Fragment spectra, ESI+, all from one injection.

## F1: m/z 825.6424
67.941	4
82.945	4
86.097	4
121.100	4
124.997	4	C4HN2O3+
163.182	4
166.059	4
184.073	100
185.075	10
194.999	4
252.272	5
263.151	3
264.267	12	C18H34N+
282.279	4
288.199	7
314.207	4	C13H33NO5P+
315.215	4
317.145	3
384.384	4
392.012	4
479.335	4
505.875	3
521.382	4
542.369	3
567.552	4
630.628	14
632.632	4
642.569	6
643.506	4
648.622	8
687.629	3
694.486	3
756.573	4
766.579	5
823.675	4
825.645	7	precursor
-> Tentatively the lipid SM 42:4;O3 (C47H89N2O7P, [M+H]+). A better scan would help confirm this. Eluted at 9.4 min.

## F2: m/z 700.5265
87.044	10	C4H7O2+
109.101	11	C8H13+
117.084	6
123.086	7
135.118	13
137.090	8
137.915	8
138.862	7
149.132	6	C11H17+
151.144	7
164.014	8
183.116	8	C14H15+
184.073	100
185.078	9
194.103	8
195.168	8
256.260	8
261.236	6
279.269	7	C19H35O+
292.117	8
295.206	7	C21H27O+
309.303	7
311.262	7
325.275	21
326.279	8
337.275	10
339.290	26	C21H39O3+
340.292	9
364.253	10
376.256	10
420.271	6
522.585	8
563.498	9
563.532	7
632.610	6
644.626	7
-> Tentative composition C39H75NO7P+. Class: Glycerophospholipids. Eluted at 9.3 min.

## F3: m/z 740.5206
99.045	7
109.064	7	C7H9O+
109.102	8	C8H13+
111.114	7
120.967	8	C2H2O4P+
121.045	8
137.127	7
164.005	19
184.072	100
185.076	14
186.074	8
203.177	7	C15H23+
213.053	10
232.079	7
263.238	8	C18H31O+
265.247	8
306.286	12
322.270	9
325.278	7
339.180	7
422.066	7
442.281	9
551.515	11	C39H67O+
576.519	8
577.516	8	C37H69O4+
586.484	7	C37H64NO4+
599.496	13
600.486	16
601.510	21
603.532	84	C39H71O4+
604.528	13	C38H70NO4+
683.497	9	C39H72O7P+ loss of C2H3NO
684.499	14	C38H71NO7P+ loss of C3H4O
695.445	11
714.544	8
725.567	7
-> Tentative composition C41H75NO8P+. Class: Glycerophospholipids. Eluted at 9.5 min.

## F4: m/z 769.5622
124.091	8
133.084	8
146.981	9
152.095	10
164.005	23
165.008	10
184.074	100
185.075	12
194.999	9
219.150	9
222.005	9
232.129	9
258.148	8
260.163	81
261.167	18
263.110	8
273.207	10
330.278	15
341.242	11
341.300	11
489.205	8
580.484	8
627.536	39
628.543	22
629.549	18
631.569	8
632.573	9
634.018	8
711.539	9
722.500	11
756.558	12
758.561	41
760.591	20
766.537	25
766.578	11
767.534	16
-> Tentative composition C43H79NO8P+. What was isolated is the M+1 isotope of that ion. Eluted at 10.0 min.

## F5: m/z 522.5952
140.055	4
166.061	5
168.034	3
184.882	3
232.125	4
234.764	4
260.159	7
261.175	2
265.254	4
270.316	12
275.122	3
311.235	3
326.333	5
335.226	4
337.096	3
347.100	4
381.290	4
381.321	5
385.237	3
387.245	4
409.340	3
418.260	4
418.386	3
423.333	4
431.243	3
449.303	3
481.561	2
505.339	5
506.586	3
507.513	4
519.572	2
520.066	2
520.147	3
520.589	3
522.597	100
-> Tentative composition C36H76N+. Eluted at 9.2 min.

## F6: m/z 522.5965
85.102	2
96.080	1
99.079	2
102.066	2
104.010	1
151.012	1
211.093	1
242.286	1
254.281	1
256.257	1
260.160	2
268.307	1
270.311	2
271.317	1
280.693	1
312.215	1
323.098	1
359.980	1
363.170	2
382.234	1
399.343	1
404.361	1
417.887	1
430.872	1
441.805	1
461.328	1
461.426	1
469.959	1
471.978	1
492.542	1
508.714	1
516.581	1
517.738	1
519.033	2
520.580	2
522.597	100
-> Tentative composition C36H76N+. Eluted at 10.1 min.

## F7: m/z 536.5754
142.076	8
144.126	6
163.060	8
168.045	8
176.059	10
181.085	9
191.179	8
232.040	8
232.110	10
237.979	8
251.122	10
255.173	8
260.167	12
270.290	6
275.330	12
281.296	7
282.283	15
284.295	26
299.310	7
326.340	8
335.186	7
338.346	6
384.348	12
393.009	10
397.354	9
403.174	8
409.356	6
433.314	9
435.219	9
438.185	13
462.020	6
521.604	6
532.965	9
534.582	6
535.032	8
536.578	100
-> Tentative composition C36H74NO+. A better scan would help confirm this. Eluted at 9.2 min.

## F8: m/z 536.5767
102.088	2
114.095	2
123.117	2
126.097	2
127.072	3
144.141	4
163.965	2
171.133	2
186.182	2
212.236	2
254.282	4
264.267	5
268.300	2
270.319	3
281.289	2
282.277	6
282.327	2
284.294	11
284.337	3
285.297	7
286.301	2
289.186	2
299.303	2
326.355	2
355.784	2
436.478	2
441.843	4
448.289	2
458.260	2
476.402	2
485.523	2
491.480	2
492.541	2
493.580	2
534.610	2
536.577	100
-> Tentative composition C36H74NO+. Eluted at 10.2 min.

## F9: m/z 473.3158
86.099	6
93.929	5
147.114	10
172.882	6
173.035	5	C7H10O3P+
174.147	4
196.205	6
197.125	5
215.127	4
229.092	5
249.024	5
249.066	29	C13H14O3P+
250.068	9
275.847	4
286.312	5
287.305	5
305.128	46	C17H22O3P+
305.187	5
306.131	20
311.287	5
315.168	5
324.138	5
337.808	4
350.191	5
361.189	100	C21H30O3P+
361.253	4
362.193	27
405.780	7
417.167	5
417.257	21	C25H38O3P+ loss of C4H8
418.264	9
418.317	5
420.262	4
471.326	6
471.376	6
473.318	5	precursor
-> C29H46O3P+; most likely C29H45O3P as [M+H]+. No structure assigned. Class: Benzene and substituted derivatives. Eluted at 9.8 min.
Chance of each structure for C29H45O3P [M+H]+: CC(C)(C)c1ccc(OP(C)(=O)Oc2ccc(C(C)(C)C)cc2C(C)(C)C)c(C(C)(C)C)c1, p=25% | bis(2,4-ditert-butylphenyl) methyl phosphite, COP(Oc1ccc(C(C)(C)C)cc1C(C)(C)C)Oc1ccc(C(C)(C)C)cc1C(C)(C)C, p=14% | Cc1cc(C(C)(C)C)c(OP(O)Oc2ccc(C(C)(C)C)cc2C(C)(C)C)c(C(C)(C)C)c1, p=11% | other, p=50%

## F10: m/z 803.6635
64.963	8
86.097	13	C5H12N+
115.076	6	C6H11O2+
137.109	7
140.072	7	C7H10NO2+
146.981	13
155.177	6
161.134	6
164.996	6
184.072	100
185.072	16
186.122	7
204.162	8
206.052	5
219.168	5
260.170	6
262.948	6
270.187	6
310.184	6
341.308	5
389.255	5
447.276	6
524.309	6
605.567	5	C43H73O+
623.504	16	C34H72O7P+
625.640	6
631.816	6
659.596	7
746.511	6
747.493	11
757.517	6
780.548	6
781.584	6
801.612	6
801.672	13
803.662	10	precursor
-> C45H92N2O7P+; most likely C45H88NO7P as [M+NH4]+. No structure assigned. Eluted at 10.2 min.

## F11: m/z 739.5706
86.095	4	C5H12N+
87.092	4
120.966	5
123.115	4
124.998	9
146.981	4
164.010	6	C4H7NO4P+
184.072	100
185.076	26
186.073	4
189.112	5
203.175	4
231.072	4
233.174	4
305.924	4
339.301	6
341.347	4
350.192	4
423.358	4
481.544	4
496.340	4
537.491	5
565.514	4
577.519	5
599.504	6
601.520	12
603.533	7
681.506	7
682.502	4
683.479	6
684.492	5
697.471	5
729.491	4
735.562	6
736.568	7
737.605	4
-> Tentatively the lipid SM 37:4;O2 (C42H79N2O6P, [M+H]+). Eluted at 9.2 min.

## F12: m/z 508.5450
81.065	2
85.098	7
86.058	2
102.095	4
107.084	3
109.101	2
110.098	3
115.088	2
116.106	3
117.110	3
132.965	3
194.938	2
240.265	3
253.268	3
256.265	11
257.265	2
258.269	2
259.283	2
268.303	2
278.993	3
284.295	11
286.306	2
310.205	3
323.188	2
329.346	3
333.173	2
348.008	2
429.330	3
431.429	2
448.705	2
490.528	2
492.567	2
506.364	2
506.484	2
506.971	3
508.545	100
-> Tentative composition C34H70NO+. Eluted at 9.5 min.

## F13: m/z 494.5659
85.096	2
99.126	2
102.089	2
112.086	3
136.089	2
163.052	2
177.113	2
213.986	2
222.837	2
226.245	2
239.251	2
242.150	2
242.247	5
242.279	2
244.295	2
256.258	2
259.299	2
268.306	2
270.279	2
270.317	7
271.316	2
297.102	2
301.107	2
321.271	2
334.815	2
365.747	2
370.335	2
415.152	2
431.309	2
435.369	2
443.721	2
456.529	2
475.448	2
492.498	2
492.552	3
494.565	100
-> Tentative composition C34H72N+. Eluted at 9.5 min.

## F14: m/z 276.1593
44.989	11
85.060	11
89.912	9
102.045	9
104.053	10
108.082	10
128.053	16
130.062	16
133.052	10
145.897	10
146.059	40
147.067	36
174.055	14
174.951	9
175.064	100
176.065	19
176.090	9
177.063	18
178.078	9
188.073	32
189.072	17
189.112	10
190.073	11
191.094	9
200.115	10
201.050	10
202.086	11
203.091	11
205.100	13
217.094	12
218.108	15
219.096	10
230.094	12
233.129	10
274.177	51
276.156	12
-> C16H22NO3+; most likely C16H21NO3 as [M+H]+. No structure assigned. Eluted at 9.6 min.

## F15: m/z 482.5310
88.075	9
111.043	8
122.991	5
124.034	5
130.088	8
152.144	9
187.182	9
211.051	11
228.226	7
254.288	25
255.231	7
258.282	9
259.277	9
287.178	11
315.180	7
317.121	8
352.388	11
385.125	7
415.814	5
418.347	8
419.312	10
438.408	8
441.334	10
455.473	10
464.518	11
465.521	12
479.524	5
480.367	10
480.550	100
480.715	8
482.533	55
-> Mass differences fit H2O to 464.518. Low-mass fragments fit 152.144 C10H18N+, 88.075 C4H10NO+. Eluted at 10.0 min.

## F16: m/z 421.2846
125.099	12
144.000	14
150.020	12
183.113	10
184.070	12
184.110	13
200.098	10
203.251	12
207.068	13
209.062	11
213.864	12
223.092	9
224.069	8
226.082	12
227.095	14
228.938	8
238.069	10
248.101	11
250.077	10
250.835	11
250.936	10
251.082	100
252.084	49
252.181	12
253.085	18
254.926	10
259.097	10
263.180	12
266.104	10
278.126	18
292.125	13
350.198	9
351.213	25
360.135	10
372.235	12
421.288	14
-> Tentative composition C27H37N2O2+. Some main peaks are unassigned, so the spectrum may be mixed. Eluted at 10.3 min.

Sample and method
Study organism: Homo sapiens
Instrument: maXis
Preparation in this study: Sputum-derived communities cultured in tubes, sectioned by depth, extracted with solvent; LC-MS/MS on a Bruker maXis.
Study design: Cultured microbial communities from cystic fibrosis sputum were grown in tubes and sectioned along an oxygen gradient. Tubes were treated with antibiotics (tobramycin) or left untreated, and sections were profiled by LC-MS.
Material: sputum culture section
Study: 3D WinCF Tubes
